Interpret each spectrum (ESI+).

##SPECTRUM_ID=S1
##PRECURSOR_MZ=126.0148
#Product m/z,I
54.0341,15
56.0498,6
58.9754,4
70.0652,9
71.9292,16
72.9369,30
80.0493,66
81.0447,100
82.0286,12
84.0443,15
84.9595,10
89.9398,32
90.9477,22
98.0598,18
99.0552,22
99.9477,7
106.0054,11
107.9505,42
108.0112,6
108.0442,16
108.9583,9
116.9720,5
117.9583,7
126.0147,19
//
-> Fragments with one fitting formula: 54.0341 C3H4N+. No confident formula. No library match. Elutes at 156 s.

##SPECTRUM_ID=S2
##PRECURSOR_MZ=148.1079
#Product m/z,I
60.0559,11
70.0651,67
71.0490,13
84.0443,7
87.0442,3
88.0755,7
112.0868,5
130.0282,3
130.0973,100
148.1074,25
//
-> Likely 2-(4,4-dihydroxybutyl)guanidine, NC(N)=NCCCC(O)O (C5H13N3O2, [M+H]+). Likely class: Organonitrogen compounds. Estimated probability 0.72. Elutes at 156 s.
Candidates for C5H13N3O2 [M+H]+, with the chance of each: 2-(4,4-dihydroxybutyl)guanidine, NC(N)=NCCCC(O)O: 72% | something else: 28%
Peak formulas, by exact mass: 70.0651 C4H8N+ loss of CH6N2O2 | 71.0490 C4H7O+ loss of CH7N3O | 84.0443 C4H6NO+ loss of CH8N2O | 88.0755 C4H10NO+ loss of CH4N2O | 112.0868 C5H10N3+ loss of 2 H2O | 130.0973 C5H12N3O+ loss of H2O | 148.1074 C5H14N3O2+ precursor

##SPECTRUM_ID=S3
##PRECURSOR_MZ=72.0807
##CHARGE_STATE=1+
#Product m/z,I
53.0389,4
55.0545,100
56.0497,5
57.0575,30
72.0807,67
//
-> Ion formula C4H10N+; adduct and structure open. Estimated probability 1.00. Elutes at 157 s.
Peak formulas, by exact mass: 55.0545 C4H7+ loss of NH3 | 56.0497 C3H6N+ loss of CH4 | 72.0807 C4H10N+ precursor

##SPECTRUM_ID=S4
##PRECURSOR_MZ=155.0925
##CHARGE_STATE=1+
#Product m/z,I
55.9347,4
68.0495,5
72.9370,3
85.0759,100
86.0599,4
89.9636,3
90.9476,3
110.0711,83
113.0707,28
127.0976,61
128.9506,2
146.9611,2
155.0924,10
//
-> Likely formula C6H10N4O ([M+H]+, ion C6H11N4O+). Estimated probability 0.73. Elutes at 157 s.
Peak formulas, by exact mass: 68.0495 C4H6N+ loss of C2H5N3O | 85.0759 C4H9N2+ loss of C2H2N2O | 110.0711 C5H8N3+ loss of CH3NO | 113.0707 C5H9N2O+ loss of CH2N2 | 127.0976 C5H11N4+ loss of CO | 155.0924 C6H11N4O+ precursor

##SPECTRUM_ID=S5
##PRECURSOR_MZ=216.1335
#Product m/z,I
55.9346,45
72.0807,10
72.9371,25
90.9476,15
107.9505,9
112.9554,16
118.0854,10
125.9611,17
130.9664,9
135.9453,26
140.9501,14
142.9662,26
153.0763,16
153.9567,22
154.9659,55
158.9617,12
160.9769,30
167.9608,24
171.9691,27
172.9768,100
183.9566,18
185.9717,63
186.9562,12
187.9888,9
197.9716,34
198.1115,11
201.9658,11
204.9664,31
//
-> Tentative composition C9H18N3O3+. This ion alone may not settle the call. Much of the strong signal is not assigned to this ion. Elutes at 157 s.

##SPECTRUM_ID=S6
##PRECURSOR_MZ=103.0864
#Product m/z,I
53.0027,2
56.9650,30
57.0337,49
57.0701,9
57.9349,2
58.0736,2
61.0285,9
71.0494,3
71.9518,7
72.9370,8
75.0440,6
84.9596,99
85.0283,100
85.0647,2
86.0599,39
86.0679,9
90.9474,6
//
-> Tentative composition C4H11N2O+. Elutes at 158 s.

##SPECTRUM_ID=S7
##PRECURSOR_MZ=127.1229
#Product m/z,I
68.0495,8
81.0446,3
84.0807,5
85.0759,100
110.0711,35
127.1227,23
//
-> Likely N,N'-Diisopropylcarbodiimide, CC(C)N=C=NC(C)C (C7H14N2, [M+H]+). Likely class: Organonitrogen compounds. Estimated probability 0.72. Elutes at 158 s.
Candidates for C7H14N2 [M+H]+, with the chance of each: N,N'-Diisopropylcarbodiimide, CC(C)N=C=NC(C)C: 72% | something else: 28%
Peak formulas, by exact mass: 68.0495 C4H6N+ loss of C3H9N | 84.0807 C5H10N+ loss of C2H5N | 85.0759 C4H9N2+ loss of C3H6 | 127.1227 C7H15N2+ precursor

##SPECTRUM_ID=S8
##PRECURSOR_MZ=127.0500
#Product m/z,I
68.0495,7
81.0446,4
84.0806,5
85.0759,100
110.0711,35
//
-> Likely formula C5H6N2O2 ([M+H]+, ion C5H7N2O2+). Much of the strong signal is not assigned to this ion. Elutes at 158 s.

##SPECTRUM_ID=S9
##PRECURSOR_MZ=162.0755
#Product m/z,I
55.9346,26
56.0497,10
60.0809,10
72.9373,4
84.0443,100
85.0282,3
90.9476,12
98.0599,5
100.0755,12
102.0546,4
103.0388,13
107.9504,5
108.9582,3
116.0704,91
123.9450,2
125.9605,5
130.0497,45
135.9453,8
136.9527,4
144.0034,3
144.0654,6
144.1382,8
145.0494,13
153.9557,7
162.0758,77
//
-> Likely Glutamic acid gamma methyl ester, COC(=O)CCC(N)C(=O)O (C6H11NO4, [M+H]+). Likely class: Carboxylic acids and derivatives. Estimated probability 0.83. Elutes at 159 s.
Candidates for C6H11NO4 [M+H]+, with the chance of each: Glutamic acid gamma methyl ester, COC(=O)CCC(N)C(=O)O: 83% | something else: 17%
Peak formulas, by exact mass: 56.0497 C3H6N+ loss of C3H6O4 | 60.0809 C3H10N+ loss of C3H2O4 | 84.0443 C4H6NO+ loss of C2H6O3 | 98.0599 C5H8NO+ loss of CH2O2 + H2O | 100.0755 C5H10NO+ loss of CH2O3 | 102.0546 C4H8NO2+ (piece *CCC(N)C(=O)O) | 103.0388 C4H7O3+ loss of C2H5NO | 116.0704 C5H10NO2+ loss of CH2O2 | 130.0497 C5H8NO3+ loss of CH4O | 144.0654 C6H10NO3+ loss of H2O | 145.0494 C6H9O4+ loss of NH3 | 162.0758 C6H12NO4+ precursor

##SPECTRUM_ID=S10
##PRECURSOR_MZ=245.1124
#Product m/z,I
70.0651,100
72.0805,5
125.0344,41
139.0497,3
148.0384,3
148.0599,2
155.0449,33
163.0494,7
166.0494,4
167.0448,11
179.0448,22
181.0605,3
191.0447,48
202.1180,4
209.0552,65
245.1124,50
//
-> Tentatively Prolylglutamic acid, O=C(O)CCC(NC(=O)C1CCCN1)C(=O)O or a related isomer (C10H16N2O5, [M+H]+). Likely class: Carboxylic acids and derivatives. A better scan would help confirm this. Estimated probability 0.65. Elutes at 159 s.
Candidates for C10H16N2O5 [M+H]+, with the chance of each: Prolylglutamic acid, O=C(O)CCC(NC(=O)C1CCCN1)C(=O)O: 65% | something else: 35%
Peak formulas, by exact mass: 70.0651 C4H8N+ loss of C6H9NO5 | 72.0805 C4H10N+ loss of C6H7NO5 | 125.0344 C5H5N2O2+ loss of C5H12O3 | 155.0449 C6H7N2O3+ loss of C4H10O2 | 163.0494 C8H7N2O2+ loss of C2H10O3 | 167.0448 C7H7N2O3+ loss of C3H10O2 | 179.0448 C8H7N2O3+ loss of C2H10O2 | 245.1124 C10H17N2O5+ precursor

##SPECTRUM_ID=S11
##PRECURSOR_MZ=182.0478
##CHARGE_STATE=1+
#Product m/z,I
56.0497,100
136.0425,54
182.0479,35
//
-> Likely methionine sulfone, CS(=O)(=O)CCC(N)C(=O)O or a close isomer (C5H11NO4S, [M+H]+). Likely class: Carboxylic acids and derivatives. Estimated probability 0.72. Elutes at 160 s.
Candidates for C5H11NO4S [M+H]+, with the chance of each: methionine sulfone, CS(=O)(=O)CCC(N)C(=O)O: 43% | something else: 57%
Peak formulas, by exact mass: 56.0497 C3H6N+ loss of C2H6O4S | 136.0425 C4H10NO2S+ loss of CH2O2 | 182.0479 C5H12NO4S+ precursor

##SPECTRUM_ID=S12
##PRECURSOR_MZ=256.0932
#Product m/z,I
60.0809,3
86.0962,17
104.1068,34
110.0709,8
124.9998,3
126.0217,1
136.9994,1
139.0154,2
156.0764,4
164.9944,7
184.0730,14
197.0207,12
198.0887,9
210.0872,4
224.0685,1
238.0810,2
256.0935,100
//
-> Tentative composition C8H19NO6P+. Estimated probability 0.69. Elutes at 161 s.
Peak formulas, by exact mass: 60.0809 C3H10N+ loss of C5H9O6P | 86.0962 C5H12N+ loss of C3H7O6P | 104.1068 C5H14NO+ loss of C3H5O5P | 124.9998 C2H6O4P+ loss of C6H13NO2 | 139.0154 C3H8O4P+ loss of C5H11NO2 | 184.0730 C5H15NO4P+ loss of C3H4O2 | 197.0207 C5H10O6P+ loss of C3H9N | 198.0887 C6H17NO4P+ loss of C2H2O2 | 224.0685 C7H15NO5P+ loss of CH4O | 256.0935 C8H19NO6P+ precursor

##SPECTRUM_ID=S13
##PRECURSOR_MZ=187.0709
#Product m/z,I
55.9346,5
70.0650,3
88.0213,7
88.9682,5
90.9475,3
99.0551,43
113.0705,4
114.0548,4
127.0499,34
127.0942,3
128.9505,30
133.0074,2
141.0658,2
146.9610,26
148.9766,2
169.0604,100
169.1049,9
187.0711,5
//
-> Likely formula C7H10N2O4 ([M+H]+, ion C7H11N2O4+). Estimated probability 0.75. Elutes at 161 s.
Candidates for C7H10N2O4 [M+H]+, with the chance of each: aspartyl-alanyl-diketopiperazine, CC1NC(=O)C(CC(=O)O)NC1=O: 17% | something else: 83%
Peak formulas, by exact mass: 99.0551 C4H7N2O+ loss of C3H4O3 | 127.0499 C5H7N2O2+ loss of C2H4O2 | 169.0604 C7H9N2O3+ loss of H2O | 187.0711 C7H11N2O4+ precursor

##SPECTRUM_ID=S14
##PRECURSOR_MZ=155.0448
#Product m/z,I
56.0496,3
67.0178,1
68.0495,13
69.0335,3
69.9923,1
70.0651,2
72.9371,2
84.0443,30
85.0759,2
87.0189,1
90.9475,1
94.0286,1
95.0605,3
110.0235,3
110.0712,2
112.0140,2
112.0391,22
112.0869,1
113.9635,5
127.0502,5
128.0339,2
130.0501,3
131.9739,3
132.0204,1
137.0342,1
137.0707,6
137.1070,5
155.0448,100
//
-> Likely formula C6H6N2O3 ([M+H]+, ion C6H7N2O3+). Estimated probability 0.71. Elutes at 162 s.
Candidates for C6H6N2O3 [M+H]+, with the chance of each: 2-(2,4-dioxo-1H-pyrimidin-5-yl)acetaldehyde, O=CCc1c[nH]c(=O)[nH]c1=O: 11% | something else: 89%
Peak formulas, by exact mass: 56.0496 C3H6N+ loss of C3HNO3 | 68.0495 C4H6N+ loss of C2HNO3 | 69.0335 C4H5O+ loss of C2H2N2O2 | 69.9923 C2NO2+ loss of C4H7NO | 84.0443 C4H6NO+ loss of C2HNO2 | 87.0189 C2H3N2O2+ loss of C4H4O | 110.0235 C5H4NO2+ loss of CH3NO | 112.0391 C5H6NO2+ loss of HNCO | 127.0502 C5H7N2O2+ loss of CO | 128.0339 C5H6NO3+ loss of HCN | 155.0448 C6H7N2O3+ precursor

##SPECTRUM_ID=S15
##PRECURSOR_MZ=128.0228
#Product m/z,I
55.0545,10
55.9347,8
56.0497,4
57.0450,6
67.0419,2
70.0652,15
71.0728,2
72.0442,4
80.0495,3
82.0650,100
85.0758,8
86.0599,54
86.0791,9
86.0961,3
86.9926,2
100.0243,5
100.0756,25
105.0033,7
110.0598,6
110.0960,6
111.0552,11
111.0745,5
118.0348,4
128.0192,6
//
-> No confident formula. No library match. Elutes at 163 s.

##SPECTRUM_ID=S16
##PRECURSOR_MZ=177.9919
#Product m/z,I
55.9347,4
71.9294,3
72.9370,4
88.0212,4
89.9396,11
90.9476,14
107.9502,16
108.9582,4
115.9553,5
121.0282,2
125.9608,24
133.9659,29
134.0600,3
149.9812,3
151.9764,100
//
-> Reads as inorganic or metal-containing ion. Estimated probability 0.80. Elutes at 163 s.

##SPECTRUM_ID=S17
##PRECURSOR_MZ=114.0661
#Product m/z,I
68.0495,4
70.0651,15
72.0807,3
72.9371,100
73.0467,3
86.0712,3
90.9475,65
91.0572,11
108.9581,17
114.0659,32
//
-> Ion formula C4H8N3O+; adduct and structure open. A better scan would help confirm this. Much of the strong signal is not assigned to this ion. Elutes at 163 s.

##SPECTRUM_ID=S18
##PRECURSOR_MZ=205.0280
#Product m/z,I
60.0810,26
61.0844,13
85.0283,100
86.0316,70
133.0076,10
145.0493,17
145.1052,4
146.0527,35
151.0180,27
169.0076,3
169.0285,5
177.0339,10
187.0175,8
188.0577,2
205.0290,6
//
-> Fragments with one fitting formula: 85.0283 C4H5O2+. Commonly read as 85.0283 (the acylcarnitine marker), though other structures fit. No confident formula. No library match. Elutes at 163 s.

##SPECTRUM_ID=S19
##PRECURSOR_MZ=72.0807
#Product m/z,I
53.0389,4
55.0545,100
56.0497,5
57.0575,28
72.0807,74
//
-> Ion formula C4H10N+; adduct and structure open. Estimated probability 1.00. Elutes at 163 s.
Peak formulas, by exact mass: 55.0545 C4H7+ loss of NH3 | 56.0497 C3H6N+ loss of CH4 | 72.0807 C4H10N+ precursor

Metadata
Species: Homo sapiens
Run details: material: serum; method: LC-MS/MS positive, data-dependent MS2 setting IE2
Dataset: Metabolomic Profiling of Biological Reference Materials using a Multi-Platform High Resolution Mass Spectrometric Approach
